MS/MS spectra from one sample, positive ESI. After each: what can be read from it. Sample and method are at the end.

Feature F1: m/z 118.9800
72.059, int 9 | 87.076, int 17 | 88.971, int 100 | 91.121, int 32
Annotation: Reads as inorganic or metal-containing ion. This scan alone may not settle the call. (p = 0.78). Retention 627 s.

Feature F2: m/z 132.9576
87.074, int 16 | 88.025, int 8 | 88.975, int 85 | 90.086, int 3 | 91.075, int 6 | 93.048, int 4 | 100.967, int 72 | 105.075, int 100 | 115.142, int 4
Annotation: Reads as inorganic or metal-containing ion. (p = 0.80). Retention 627 s.

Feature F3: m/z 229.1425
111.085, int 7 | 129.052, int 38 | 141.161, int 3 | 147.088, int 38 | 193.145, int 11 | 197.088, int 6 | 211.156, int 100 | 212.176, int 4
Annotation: Ion formula probably C12H21O4+. This scan alone may not settle the call. Much of the strong signal is not assigned to this ion. Retention 627 s.

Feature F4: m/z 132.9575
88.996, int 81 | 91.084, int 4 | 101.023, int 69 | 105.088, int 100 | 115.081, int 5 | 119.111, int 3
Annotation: Reads as inorganic or metal-containing ion. This scan alone may not settle the call. (p = 0.74). Retention 628 s.

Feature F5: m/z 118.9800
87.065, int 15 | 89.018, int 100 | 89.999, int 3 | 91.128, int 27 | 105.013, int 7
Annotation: Reads as inorganic or metal-containing ion. This scan alone may not settle the call. (p = 0.78). Retention 628 s.

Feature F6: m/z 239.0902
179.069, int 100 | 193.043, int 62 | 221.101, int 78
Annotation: Ion formula probably C12H15O5+. This scan alone may not settle the call. Much of the strong signal is not assigned to this ion. Retention 628 s.

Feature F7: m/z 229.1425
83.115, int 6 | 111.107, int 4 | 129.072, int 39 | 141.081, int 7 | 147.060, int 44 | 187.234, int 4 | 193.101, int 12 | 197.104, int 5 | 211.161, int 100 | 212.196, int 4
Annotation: Ion formula probably C12H21O4+. This scan alone may not settle the call. Much of the strong signal is not assigned to this ion. Retention 628 s.

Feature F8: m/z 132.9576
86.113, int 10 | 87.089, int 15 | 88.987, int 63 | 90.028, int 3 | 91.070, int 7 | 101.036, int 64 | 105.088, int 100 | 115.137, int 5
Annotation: Reads as inorganic or metal-containing ion. This scan alone may not settle the call. (p = 0.75). Retention 629 s.

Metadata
Source: Homo sapiens
Instrument: LTQ Orbitrap Velos (Thermo Scientific)
Study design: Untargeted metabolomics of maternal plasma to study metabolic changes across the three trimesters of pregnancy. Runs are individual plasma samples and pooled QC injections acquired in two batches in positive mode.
Material: maternal plasma
Project: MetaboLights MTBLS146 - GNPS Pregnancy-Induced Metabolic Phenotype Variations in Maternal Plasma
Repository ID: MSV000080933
